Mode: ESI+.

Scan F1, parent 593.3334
55.055 6 (C4H7+), 83.086 6 (C6H11+), 136.076 13 (C8H10NO+), 164.070 13 (C9H10NO2+), 180.102 8 (C10H14NO2+), 211.123 16 (C14H15N2+), 212.131 10 (C14H16N2+•), 225.138 11 (C15H17N2+), 270.136 8, 271.144 10 (C16H19N2O2+), 283.143 7 (C17H19N2O2+), 285.159 38 (C17H21N2O2+), 343.165 48 (C19H23N2O4+), 344.172 95 (C19H24N2O4+•), 345.180 13 (C19H25N2O4+), 468.249 19 (C26H34N3O5+ loss of C7H11NO), 469.258 9 (C28H37O6+ loss of C5H8N4), 593.333 100 (precursor)
Ion C33H45N4O6+, likely [M+H]+ of C33H44N4O6; structure open. Likely class: Tetrapyrroles and derivatives. Estimated probability 0.74. tR 317 s.
Possible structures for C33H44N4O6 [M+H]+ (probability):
- CCC1=C(C)C(CC2=NC(=Cc3[nH]c(CC4NC(=O)C(C)C4CC)c(C)c3CCC(=O)O)C(CCC(=O)O)=C2C)NC1=O (in silico) 17%
- other 83%

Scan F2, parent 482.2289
67.054 21 (C5H7+), 79.054 28 (C6H7+), 93.070 23 (C7H9+), 95.085 19 (C7H11+), 105.070 25 (C8H9+), 107.085 22 (C8H11+), 124.076 21 (C7H10NO+), 126.022 41, 135.068 21 (C8H9NO+•), 269.129 21 (C16H17N2O2+), 271.144 37 (C16H19N2O2+), 299.138 37 (C17H19N2O3+ loss of C9H13NO3), 313.154 43 (C18H21N2O3+ loss of C8H11NO3), 331.164 25, 358.151 64 (C19H22N2O5+•), 359.160 100 (C19H23N2O5+ loss of C7H9NO), 464.272 24, 482.226 63 (precursor)
Tentative composition C26H32N3O6+. This ion alone may not settle the call. Estimated probability 0.63. tR 315 s.

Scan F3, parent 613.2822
105.070 10 (C8H9+), 107.085 11 (C8H11+), 119.086 11 (C9H11+), 126.022 73 (C2H8NO3S+), 133.101 10 (C10H13+), 157.101 13 (C12H13+), 159.117 14 (C12H15+), 199.148 15 (C15H19+), 208.064 13 (C7H14NO4S+), 209.132 25, 213.164 11 (C16H21+), 227.143 16 (C16H19O+), 319.241 20, 337.252 31, 462.266 100, 480.277 63, 498.288 42, 516.298 19 (C26H46NO7S+ loss of H3NO3S)
The ion is C26H49N2O10S2+. Estimated probability 0.97. tR 315 s.

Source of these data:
Organism: Mus musculus
Instrument: Q Exactive
Material: feces
Method: Q Exactive
Strain: C57BL/6J
Title: Hyperglycemic Gut Antibiotic Resilience
Keywords: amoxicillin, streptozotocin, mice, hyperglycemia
